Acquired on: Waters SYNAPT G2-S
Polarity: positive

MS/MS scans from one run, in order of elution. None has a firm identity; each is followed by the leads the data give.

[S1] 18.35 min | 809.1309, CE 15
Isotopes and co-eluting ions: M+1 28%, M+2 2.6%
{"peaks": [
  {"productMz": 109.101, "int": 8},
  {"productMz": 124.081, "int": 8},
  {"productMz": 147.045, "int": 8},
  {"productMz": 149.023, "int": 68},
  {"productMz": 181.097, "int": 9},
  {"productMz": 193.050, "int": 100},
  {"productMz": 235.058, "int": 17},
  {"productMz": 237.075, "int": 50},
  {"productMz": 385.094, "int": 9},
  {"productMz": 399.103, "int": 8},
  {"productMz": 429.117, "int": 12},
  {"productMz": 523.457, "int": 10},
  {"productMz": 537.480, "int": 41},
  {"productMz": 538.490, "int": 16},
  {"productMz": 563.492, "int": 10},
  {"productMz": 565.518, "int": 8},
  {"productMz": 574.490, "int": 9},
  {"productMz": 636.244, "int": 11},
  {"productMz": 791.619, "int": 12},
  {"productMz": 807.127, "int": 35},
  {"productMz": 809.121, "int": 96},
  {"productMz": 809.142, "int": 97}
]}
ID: Small ions: 109.101 C8H13+. No formula scored well. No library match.

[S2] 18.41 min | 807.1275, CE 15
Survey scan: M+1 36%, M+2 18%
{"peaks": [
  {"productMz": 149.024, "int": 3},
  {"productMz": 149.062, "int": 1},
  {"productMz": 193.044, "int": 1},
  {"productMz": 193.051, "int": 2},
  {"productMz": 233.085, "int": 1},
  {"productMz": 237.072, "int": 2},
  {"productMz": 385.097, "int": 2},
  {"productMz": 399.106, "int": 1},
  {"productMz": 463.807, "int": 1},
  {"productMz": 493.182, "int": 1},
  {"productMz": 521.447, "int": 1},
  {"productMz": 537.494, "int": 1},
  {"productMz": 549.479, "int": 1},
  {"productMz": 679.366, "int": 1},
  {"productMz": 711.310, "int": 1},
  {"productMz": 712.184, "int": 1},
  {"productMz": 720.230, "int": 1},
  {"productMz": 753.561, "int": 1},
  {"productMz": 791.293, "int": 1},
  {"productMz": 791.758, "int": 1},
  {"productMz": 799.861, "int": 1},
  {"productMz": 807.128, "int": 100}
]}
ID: Ion formula probably C40H32KO16+. Another ion of the same compound would help confirm this.

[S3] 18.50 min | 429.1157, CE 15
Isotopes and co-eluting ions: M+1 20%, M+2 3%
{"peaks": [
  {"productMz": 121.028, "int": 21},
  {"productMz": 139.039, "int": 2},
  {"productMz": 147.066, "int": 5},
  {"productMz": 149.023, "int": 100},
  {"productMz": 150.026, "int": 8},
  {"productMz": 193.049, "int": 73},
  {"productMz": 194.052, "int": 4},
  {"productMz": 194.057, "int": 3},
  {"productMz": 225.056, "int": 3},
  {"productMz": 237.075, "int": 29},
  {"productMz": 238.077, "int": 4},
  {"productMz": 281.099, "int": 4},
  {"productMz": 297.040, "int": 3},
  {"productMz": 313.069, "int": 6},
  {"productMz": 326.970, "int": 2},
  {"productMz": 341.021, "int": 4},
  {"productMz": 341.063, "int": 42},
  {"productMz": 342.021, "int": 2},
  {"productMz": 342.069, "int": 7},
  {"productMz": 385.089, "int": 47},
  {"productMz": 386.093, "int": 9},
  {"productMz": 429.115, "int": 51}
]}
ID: No formula scored well. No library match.

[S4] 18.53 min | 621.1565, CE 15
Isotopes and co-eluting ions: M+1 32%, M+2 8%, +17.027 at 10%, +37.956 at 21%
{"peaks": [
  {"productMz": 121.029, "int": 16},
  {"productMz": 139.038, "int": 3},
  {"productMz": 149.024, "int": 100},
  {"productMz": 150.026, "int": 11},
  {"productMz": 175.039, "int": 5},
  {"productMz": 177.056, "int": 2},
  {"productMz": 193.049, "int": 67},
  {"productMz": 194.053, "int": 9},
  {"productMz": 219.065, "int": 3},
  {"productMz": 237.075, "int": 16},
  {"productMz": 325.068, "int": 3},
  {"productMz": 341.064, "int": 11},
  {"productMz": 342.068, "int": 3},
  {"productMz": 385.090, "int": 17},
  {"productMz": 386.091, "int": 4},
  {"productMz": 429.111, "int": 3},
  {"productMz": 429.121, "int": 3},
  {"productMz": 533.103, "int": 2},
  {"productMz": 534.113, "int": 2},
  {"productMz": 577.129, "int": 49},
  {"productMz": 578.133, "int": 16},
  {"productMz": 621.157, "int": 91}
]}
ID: [M+H]+ of C32H28O13; best candidate, uncertain: O=C1OCCOCCOC(=O)c2ccc(cc2)C(=O)OCCOC(=O)c2ccc(cc2)C(=O)OCCOC(=O)c2ccc1cc2. Estimated probability 0.57.
Assigned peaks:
  m/z 121.029 C7H5O2+
  m/z 175.039 C10H7O3+
  m/z 237.075 C12H13O5+
  m/z 341.064 C18H13O7+
  m/z 621.157 C32H29O13+ precursor
Chance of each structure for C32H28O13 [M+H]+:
  O=C1OCCOCCOC(=O)c2ccc(cc2)C(=O)OCCOC(=O)c2ccc(cc2)C(=O)OCCOC(=O)c2ccc1cc2 0.57
  other 0.43

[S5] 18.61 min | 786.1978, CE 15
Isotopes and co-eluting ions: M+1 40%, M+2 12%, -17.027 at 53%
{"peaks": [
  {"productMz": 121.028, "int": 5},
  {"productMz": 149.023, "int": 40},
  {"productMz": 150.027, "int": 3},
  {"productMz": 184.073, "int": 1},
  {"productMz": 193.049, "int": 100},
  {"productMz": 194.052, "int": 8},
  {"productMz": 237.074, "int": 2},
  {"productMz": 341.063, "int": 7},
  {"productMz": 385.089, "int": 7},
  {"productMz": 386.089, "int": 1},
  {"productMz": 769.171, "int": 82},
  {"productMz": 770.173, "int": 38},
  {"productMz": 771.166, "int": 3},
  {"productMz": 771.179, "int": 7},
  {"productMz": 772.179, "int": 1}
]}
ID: Ion formula probably C40H36NO16+. Estimated probability 0.84.
Assigned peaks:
  m/z 121.028 C7H5O2+

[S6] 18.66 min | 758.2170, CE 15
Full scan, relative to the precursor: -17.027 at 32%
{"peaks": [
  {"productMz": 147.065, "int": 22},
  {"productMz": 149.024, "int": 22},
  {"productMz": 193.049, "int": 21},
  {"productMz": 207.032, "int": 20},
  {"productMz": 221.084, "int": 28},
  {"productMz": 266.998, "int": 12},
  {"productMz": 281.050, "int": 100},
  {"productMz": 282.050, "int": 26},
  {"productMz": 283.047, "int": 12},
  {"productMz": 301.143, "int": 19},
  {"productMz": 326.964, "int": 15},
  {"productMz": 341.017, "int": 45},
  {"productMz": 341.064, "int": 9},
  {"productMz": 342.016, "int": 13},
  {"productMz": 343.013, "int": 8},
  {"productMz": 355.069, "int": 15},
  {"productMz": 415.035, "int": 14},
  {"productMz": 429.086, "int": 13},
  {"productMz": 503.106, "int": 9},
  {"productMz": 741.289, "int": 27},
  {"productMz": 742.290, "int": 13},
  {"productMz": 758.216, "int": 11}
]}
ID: Small ions: 147.065 C6H11O4+. No formula scored well. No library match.

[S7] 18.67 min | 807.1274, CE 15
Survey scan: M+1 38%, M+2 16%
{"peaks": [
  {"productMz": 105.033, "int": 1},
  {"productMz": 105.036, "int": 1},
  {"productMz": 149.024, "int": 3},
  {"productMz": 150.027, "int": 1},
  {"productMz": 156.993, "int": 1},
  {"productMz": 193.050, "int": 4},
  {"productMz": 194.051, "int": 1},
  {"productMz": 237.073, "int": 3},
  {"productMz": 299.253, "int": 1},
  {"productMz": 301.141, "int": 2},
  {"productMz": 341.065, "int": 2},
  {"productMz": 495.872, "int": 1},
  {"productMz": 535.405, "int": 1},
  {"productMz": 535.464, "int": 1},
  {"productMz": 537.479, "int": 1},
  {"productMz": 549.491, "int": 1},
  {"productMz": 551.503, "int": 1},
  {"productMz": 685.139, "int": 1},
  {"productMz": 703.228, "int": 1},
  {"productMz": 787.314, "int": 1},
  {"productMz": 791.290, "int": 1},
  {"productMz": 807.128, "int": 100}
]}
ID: Ion formula probably C40H32KO16+. Another ion of the same compound would help confirm this.

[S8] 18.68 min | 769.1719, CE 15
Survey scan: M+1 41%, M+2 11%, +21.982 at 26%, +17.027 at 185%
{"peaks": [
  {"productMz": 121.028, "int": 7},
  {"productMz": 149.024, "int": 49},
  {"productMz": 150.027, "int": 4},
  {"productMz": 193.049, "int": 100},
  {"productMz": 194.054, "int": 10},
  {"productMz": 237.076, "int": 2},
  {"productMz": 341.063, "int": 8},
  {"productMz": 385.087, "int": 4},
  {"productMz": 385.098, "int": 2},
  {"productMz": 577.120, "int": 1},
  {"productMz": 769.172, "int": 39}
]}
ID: [M+H]+ of C40H32O16; best candidate, uncertain: O=C1OCCOC(=O)c2ccc(cc2)C(=O)OCCOC(=O)c2ccc(cc2)C(=O)OCCOC(=O)c2ccc(cc2)C(=O)OCCOC(=O)c2ccc1cc2. Estimated probability 0.54.
Assigned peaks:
  m/z 121.028 C7H5O2+
  m/z 769.172 C40H33O16+ precursor
Chance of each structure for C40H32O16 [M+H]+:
  O=C1OCCOC(=O)c2ccc(cc2)C(=O)OCCOC(=O)c2ccc(cc2)C(=O)OCCOC(=O)c2ccc(cc2)C(=O)OCCOC(=O)c2ccc1cc2 0.54
  other 0.46
